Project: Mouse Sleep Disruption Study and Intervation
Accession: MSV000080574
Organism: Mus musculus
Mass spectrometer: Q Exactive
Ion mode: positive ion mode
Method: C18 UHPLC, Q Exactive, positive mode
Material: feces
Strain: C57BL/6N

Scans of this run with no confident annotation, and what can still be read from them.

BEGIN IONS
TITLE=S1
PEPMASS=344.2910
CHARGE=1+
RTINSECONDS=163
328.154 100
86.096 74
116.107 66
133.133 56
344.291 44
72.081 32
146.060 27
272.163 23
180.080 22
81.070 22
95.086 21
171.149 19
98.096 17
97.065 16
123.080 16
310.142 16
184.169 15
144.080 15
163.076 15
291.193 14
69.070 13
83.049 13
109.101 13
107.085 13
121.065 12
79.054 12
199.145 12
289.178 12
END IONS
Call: Low-mass fragments fit 133.133 C6H17N2O+, 86.096 C5H12N+, 72.081 C4H10N+. Often a marker: 86.096 (leucine or isoleucine immonium); isomers are possible.

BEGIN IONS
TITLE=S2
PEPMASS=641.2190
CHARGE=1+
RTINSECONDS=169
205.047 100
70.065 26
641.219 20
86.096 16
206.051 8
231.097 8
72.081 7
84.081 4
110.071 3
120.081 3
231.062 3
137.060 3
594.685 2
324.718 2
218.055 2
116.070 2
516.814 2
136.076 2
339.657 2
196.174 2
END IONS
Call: Low-mass fragments fit 86.096 C5H12N+, 72.081 C4H10N+, 70.065 C4H8N+. Often a marker: 86.096 (leucine or isoleucine immonium), 70.065 (proline immonium); isomers are possible.

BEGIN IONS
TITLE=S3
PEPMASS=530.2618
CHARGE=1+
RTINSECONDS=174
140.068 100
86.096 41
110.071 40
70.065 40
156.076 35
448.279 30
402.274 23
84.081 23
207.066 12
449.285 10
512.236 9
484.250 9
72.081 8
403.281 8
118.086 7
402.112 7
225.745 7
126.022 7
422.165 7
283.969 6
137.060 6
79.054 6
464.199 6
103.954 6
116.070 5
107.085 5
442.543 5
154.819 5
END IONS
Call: Low-mass fragments fit 86.096 C5H12N+, 84.081 C5H10N+, 70.065 C4H8N+. Often a marker: 86.096 (leucine or isoleucine immonium), 84.081 (lysine or pipecolate immonium), 70.065 (proline immonium); isomers are possible.

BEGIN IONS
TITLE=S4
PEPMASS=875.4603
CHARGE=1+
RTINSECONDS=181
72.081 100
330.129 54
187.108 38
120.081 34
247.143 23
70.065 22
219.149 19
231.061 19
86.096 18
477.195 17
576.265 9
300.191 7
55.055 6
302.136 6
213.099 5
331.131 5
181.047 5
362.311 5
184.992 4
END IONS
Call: Low-mass fragments fit 120.081 C8H10N+, 72.081 C4H10N+, 70.065 C4H8N+. Often a marker: 120.081 (phenylalanine immonium), 70.065 (proline immonium); isomers are possible.

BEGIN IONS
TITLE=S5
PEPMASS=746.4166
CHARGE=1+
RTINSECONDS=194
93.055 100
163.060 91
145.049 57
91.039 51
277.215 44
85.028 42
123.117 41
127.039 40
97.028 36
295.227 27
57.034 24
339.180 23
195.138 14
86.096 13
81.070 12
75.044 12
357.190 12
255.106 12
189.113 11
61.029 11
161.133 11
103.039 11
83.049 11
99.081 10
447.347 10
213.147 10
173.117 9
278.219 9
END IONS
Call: Fragment formulas: 277.215 C18H29O2+, 163.060 C6H11O5+, 145.049 C6H9O4+, 93.055 C3H9O3+, 91.039 C3H7O3+, 85.028 C4H5O2+. Ion formula probably C33H64NO17+.

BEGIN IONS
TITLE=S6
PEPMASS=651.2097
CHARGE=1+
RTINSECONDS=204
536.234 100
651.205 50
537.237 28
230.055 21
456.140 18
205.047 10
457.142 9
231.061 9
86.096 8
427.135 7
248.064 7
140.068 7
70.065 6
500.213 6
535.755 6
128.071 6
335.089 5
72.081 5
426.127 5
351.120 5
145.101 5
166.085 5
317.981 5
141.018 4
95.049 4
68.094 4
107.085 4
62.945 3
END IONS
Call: Low-mass fragments fit 86.096 C5H12N+, 70.065 C4H8N+.

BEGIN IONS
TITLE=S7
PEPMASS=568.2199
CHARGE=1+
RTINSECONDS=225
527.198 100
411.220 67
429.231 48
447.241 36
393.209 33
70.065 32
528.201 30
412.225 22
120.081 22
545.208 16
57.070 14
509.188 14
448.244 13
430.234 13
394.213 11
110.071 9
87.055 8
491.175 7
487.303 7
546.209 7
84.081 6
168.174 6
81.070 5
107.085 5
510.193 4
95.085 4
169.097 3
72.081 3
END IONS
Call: Low-mass fragments fit 120.081 C8H10N+, 70.065 C4H8N+, 57.070 C4H9+. Often a marker: 120.081 (phenylalanine immonium), 70.065 (proline immonium); isomers are possible.

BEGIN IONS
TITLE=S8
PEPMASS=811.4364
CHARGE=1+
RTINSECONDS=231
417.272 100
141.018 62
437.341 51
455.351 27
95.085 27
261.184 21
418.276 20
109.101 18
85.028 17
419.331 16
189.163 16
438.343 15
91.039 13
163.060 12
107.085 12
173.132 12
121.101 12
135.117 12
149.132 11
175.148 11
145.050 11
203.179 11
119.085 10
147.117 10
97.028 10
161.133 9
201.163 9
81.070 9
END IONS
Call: Low-mass fragments fit 109.101 C8H13+, 95.085 C7H11+, 85.028 C4H5O2+.

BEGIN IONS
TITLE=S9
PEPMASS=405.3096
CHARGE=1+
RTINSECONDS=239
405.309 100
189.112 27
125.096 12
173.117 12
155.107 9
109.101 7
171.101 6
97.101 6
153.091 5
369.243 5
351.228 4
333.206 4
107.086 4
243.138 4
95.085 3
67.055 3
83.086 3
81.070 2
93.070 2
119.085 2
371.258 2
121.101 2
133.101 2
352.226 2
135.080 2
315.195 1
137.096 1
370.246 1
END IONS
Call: Ion C22H42N2NaO3+, likely [M+Na]+ of C22H42N2O3; structure open. Another ion of the same compound would help confirm this.

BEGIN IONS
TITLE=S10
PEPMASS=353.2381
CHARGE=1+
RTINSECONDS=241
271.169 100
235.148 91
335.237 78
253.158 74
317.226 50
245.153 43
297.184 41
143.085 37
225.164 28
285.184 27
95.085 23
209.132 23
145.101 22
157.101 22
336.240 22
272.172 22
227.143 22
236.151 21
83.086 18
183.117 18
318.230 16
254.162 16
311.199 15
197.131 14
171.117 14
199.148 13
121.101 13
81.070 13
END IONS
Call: Low-mass fragments fit 145.101 C11H13+, 143.085 C11H11+, 95.085 C7H11+.

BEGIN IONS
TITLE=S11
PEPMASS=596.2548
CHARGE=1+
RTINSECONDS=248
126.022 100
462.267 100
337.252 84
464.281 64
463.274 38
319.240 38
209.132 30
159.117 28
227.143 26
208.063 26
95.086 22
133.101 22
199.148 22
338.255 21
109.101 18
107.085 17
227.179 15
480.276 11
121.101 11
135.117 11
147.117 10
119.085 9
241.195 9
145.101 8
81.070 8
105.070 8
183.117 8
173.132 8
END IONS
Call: Main product ions: 337.252 C24H33O+, 126.022 C2H8NO3S+. Tentatively 3-Sulfocholyltaurine, CC(CCC(=O)NCCS(=O)(=O)O)C1CCC2C3C(O)CC4CC(OS(=O)(=O)O)CCC4(C)C3CC(O)C12C or a related isomer (C26H45NO10S2, [M+H]+). Likely class: Steroids and steroid derivatives.
Ranked candidates for C26H45NO10S2 [M+H]+: 3-Sulfocholyltaurine, CC(CCC(=O)NCCS(=O)(=O)O)C1CCC2C3C(O)CC4CC(OS(=O)(=O)O)CCC4(C)C3CC(O)C12C (9%); CC(CCC(=O)NCCS(=O)(=O)O)C1CCC2C3C(OS(=O)(=O)O)CC4CC(O)CCC4(C)C3CC(O)C12C (9%); CC(CCC(=O)NCCS(=O)(=O)O)C1CCC2C3C(OS(=O)(=O)O)C(O)C4CC(O)CCC4(C)C3CCC12C (5%); not listed (77%)

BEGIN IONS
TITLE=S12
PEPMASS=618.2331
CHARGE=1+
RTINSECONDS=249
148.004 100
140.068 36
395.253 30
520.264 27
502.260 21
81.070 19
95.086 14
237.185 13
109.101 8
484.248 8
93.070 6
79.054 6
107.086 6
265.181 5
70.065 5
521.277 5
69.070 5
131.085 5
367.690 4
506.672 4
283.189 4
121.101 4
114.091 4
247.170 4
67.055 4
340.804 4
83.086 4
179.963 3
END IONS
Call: Fragments: 237.185 C15H25O2+, 140.068 C5H11NNaO2+, 109.101 C8H13+, 95.086 C7H11+, 93.070 C7H9+, 81.070 C6H9+. Ion formula probably C26H45NNaO10S2+.

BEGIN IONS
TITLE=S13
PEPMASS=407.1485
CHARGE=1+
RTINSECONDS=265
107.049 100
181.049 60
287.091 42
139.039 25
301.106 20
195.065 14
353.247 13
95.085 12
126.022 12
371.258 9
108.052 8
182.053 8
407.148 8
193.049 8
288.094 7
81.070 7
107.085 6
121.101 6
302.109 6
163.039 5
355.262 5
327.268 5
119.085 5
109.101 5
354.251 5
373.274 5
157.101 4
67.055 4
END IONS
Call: Fragments: 301.106 C17H17O5+, 287.091 C16H15O5+, 195.065 C10H11O4+, 181.049 C9H9O4+, 139.039 C7H7O3+, 107.049 C7H7O+. Ion C24H23O6+, likely [M+H]+ of C24H22O6; structure open.

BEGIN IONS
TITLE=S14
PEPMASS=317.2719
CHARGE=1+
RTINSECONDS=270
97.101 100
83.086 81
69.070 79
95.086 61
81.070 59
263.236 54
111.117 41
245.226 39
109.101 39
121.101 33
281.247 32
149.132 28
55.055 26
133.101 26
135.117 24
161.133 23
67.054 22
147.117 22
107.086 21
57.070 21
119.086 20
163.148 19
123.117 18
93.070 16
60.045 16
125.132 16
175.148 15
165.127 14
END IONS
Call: Low-mass fragments fit 97.101 C7H13+, 83.086 C6H11+, 69.070 C5H9+.

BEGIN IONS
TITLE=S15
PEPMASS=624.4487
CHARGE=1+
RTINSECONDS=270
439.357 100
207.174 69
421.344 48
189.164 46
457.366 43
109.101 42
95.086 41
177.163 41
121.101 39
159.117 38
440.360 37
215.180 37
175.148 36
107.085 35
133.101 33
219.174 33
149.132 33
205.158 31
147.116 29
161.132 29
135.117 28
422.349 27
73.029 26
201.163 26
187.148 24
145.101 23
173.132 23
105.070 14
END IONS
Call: Assigned ions: 457.366 C30H49O3+, 207.174 C14H23O+, 189.164 C14H21+, 109.101 C8H13+. Ion formula C35H62NO8+; adduct and structure open.

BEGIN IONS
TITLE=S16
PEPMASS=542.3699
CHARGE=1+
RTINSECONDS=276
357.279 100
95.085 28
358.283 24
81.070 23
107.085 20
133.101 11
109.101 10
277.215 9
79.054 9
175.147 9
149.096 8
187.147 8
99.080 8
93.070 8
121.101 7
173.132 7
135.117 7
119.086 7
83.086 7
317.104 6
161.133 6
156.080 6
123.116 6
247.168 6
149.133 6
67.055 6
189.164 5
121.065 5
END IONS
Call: Ion formula probably C29H52NO8+. This scan alone may not settle the call.

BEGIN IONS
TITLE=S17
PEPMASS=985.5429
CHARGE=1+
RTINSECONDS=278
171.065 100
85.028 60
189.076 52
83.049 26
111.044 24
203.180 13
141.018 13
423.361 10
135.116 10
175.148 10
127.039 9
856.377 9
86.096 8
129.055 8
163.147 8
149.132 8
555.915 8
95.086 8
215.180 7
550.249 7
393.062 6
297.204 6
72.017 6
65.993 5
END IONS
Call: Fragments: 171.065 C8H11O4+, 85.028 C4H5O2+. Ion C50H81O19+, likely [M+H]+ of C50H80O19; structure open.

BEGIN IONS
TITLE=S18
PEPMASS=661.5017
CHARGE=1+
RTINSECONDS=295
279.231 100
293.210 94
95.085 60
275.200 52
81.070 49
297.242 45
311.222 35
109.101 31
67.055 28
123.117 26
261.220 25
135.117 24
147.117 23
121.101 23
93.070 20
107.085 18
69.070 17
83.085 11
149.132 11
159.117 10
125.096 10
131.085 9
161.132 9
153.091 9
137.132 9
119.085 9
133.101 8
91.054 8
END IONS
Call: Ranked ion formulas (unconfirmed): C40H69O7+, score 0.57. Top candidate: [M+H]+ of C40H68O7. If C40H69O7+: fragments: 293.210 C18H29O3+, 279.231 C18H31O2+.

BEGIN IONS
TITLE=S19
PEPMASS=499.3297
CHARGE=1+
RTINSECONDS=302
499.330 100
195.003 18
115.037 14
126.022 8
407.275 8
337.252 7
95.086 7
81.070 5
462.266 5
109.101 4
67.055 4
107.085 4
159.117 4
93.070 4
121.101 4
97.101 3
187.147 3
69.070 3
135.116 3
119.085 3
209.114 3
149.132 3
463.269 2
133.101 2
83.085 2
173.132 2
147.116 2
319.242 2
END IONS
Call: Low-mass fragments fit 109.101 C8H13+, 95.086 C7H11+, 81.070 C6H9+.
